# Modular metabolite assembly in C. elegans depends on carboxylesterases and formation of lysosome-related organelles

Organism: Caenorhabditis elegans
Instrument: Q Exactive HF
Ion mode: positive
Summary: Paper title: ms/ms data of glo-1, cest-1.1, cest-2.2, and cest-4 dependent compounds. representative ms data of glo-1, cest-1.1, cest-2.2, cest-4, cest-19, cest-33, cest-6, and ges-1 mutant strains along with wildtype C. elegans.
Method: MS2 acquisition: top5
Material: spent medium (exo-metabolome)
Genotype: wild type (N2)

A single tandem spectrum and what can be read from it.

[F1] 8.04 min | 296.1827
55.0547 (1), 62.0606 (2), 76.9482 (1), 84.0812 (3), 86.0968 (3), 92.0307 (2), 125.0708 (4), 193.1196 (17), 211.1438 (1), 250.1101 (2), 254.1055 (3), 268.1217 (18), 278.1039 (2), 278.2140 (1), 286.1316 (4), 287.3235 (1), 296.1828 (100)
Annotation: Composition C14H27NNaO4+; not identified further. Another ion of the same compound would help confirm this.
